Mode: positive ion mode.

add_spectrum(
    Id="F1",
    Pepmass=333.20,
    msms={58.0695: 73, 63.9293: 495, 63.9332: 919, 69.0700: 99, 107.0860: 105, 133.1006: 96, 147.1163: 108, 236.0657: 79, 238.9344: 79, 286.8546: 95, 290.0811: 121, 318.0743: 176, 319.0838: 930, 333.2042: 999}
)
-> By mass alone: 107.0860 C8H11+, 69.0700 C5H9+. No formula scored well. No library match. Elutes at 4.6 min.

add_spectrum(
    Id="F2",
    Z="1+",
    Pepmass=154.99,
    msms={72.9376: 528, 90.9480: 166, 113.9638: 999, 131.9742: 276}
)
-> Reads as inorganic or metal-containing ion. (p = 0.80). Elutes at 4.7 min.

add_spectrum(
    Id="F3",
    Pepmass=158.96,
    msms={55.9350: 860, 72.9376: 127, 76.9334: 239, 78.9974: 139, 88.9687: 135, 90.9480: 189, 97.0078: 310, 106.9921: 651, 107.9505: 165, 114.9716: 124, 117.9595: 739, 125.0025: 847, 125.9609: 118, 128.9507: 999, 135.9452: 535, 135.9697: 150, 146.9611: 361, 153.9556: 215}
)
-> Reads as calcium adduct ion (CaC4H2NO2Na+). (p = 0.69). Elutes at 4.7 min.

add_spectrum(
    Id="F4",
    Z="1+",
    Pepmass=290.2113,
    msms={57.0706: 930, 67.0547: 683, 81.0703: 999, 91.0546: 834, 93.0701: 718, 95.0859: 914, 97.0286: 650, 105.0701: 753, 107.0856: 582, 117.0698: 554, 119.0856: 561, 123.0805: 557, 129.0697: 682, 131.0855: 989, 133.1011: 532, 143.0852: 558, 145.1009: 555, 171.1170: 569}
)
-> By mass alone: 171.1170 C13H15+, 145.1009 C11H13+, 133.1011 C10H13+, 131.0855 C10H11+, 129.0697 C10H9+, 123.0805 C8H11O+, 119.0856 C9H11+, 117.0698 C9H9+, 107.0856 C8H11+, 105.0701 C8H9+, 97.0286 C5H5O2+, 95.0859 C7H11+, 93.0701 C7H9+, 91.0546 C7H7+, 81.0703 C6H9+, 67.0547 C5H7+. No formula scored well. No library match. Elutes at 4.7 min.

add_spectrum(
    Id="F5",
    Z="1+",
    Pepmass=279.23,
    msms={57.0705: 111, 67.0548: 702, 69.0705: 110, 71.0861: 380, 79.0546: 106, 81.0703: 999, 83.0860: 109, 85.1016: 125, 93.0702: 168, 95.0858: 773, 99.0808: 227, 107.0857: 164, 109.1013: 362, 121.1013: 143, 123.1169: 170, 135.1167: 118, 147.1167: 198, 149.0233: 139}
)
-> By mass alone: 147.1167 C11H15+, 135.1167 C10H15+, 123.1169 C9H15+, 99.0808 C6H11O+, 85.1016 C6H13+, 83.0860 C6H11+, 79.0546 C6H7+, 71.0861 C5H11+, 69.0705 C5H9+, 67.0548 C5H7+, 57.0705 C4H9+. No formula scored well. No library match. Elutes at 4.7 min.

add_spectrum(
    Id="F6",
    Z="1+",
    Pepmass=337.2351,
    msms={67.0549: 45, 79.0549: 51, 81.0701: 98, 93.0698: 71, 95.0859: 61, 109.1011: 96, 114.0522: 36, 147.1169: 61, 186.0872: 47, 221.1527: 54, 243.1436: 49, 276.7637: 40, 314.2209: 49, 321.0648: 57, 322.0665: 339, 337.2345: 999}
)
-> By mass alone: 109.1011 C8H13+, 95.0859 C7H11+, 93.0698 C7H9+, 81.0701 C6H9+, 79.0549 C6H7+, 67.0549 C5H7+. No formula scored well. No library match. Elutes at 4.7 min.

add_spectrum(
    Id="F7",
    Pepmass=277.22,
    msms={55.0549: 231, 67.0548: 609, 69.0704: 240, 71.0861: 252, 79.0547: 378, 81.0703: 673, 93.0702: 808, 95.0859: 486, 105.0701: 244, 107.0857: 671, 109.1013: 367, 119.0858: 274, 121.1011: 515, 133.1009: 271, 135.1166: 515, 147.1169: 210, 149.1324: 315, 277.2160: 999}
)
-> By mass alone: 71.0861 C5H11+, 69.0704 C5H9+, 67.0548 C5H7+, 55.0549 C4H7+. No formula scored well. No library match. Elutes at 4.7 min.

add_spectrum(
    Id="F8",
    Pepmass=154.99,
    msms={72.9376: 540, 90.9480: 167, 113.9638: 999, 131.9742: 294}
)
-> Reads as inorganic or metal-containing ion. (p = 0.80). Elutes at 4.7 min.

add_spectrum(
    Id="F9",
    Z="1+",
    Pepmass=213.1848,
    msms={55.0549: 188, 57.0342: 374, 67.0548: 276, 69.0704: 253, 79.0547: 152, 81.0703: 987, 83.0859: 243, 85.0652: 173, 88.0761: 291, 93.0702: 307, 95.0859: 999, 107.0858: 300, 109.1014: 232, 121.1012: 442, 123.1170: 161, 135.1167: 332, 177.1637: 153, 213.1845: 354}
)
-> By mass alone: 123.1170 C9H15+, 109.1014 C8H13+, 95.0859 C7H11+, 85.0652 C5H9O+, 83.0859 C6H11+, 81.0703 C6H9+, 69.0704 C5H9+, 67.0548 C5H7+, 57.0342 C3H5O+, 55.0549 C4H7+. No formula scored well. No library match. Elutes at 4.7 min.

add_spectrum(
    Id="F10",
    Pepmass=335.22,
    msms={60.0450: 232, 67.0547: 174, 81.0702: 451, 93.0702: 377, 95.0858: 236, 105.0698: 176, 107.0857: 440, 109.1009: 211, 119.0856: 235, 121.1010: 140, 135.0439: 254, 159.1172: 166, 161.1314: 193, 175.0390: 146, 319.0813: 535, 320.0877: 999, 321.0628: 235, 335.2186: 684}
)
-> By mass alone: 119.0856 C9H11+, 109.1009 C8H13+, 107.0857 C8H11+, 105.0698 C8H9+, 95.0858 C7H11+, 93.0702 C7H9+, 81.0702 C6H9+, 67.0547 C5H7+, 60.0450 C2H6NO+. No formula scored well. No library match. Elutes at 4.7 min.

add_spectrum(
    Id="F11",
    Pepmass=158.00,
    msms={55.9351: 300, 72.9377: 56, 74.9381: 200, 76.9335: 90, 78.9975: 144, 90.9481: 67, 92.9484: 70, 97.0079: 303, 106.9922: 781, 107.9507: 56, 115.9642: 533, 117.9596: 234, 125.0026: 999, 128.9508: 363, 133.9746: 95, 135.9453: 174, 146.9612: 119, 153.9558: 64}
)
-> Reads as inorganic or metal-containing ion. (p = 0.80). Elutes at 4.7 min.

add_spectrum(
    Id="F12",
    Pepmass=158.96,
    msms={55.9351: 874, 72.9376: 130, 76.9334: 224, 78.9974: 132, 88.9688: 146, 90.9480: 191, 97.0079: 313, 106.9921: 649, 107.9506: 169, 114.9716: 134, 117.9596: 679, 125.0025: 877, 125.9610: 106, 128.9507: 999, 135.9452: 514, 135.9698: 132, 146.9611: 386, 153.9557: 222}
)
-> Reads as inorganic or metal-containing ion. (p = 0.80). Elutes at 4.7 min.

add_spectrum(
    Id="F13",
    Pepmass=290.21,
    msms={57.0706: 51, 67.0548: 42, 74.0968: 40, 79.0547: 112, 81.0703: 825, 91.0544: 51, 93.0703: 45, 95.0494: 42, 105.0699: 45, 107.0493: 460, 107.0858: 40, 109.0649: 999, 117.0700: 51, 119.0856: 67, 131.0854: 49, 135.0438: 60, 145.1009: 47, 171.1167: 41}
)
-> By mass alone: 119.0856 C9H11+, 117.0700 C9H9+, 109.0649 C7H9O+, 107.0493 C7H7O+, 91.0544 C7H7+, 81.0703 C6H9+, 79.0547 C6H7+, 57.0706 C4H9+. No formula scored well. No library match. Elutes at 4.7 min.

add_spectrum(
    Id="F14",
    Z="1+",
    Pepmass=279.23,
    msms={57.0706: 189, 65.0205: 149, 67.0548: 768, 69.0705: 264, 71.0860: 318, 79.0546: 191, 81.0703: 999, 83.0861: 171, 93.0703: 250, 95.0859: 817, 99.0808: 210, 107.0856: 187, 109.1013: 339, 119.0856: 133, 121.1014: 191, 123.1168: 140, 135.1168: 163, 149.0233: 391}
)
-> By mass alone: 135.1168 C10H15+, 123.1168 C9H15+, 119.0856 C9H11+, 107.0856 C8H11+, 99.0808 C6H11O+, 83.0861 C6H11+, 79.0546 C6H7+, 71.0860 C5H11+, 69.0705 C5H9+, 67.0548 C5H7+, 57.0706 C4H9+. No formula scored well. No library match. Elutes at 4.7 min.

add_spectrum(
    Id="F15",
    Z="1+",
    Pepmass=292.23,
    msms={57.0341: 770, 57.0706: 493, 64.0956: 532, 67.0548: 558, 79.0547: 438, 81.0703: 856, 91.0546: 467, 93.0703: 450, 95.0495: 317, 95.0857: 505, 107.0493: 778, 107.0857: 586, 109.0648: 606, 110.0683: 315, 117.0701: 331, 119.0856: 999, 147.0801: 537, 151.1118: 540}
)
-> By mass alone: 91.0546 C7H7+, 81.0703 C6H9+, 79.0547 C6H7+, 67.0548 C5H7+, 57.0706 C4H9+, 57.0341 C3H5O+. No formula scored well. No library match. Elutes at 4.8 min.

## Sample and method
Sample origin: Euphorbiaceae
Mass spectrometer: Q-Exactive Plus
Preparation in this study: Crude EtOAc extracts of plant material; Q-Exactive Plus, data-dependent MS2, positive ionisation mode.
Setting: New Caledonia
Method: Q-Exactive Plus, ddMS2, positive mode
Extract: ethyl acetate
Material: plant crude extract
Title: New Caledonian Euphorbiaceae part1
Repository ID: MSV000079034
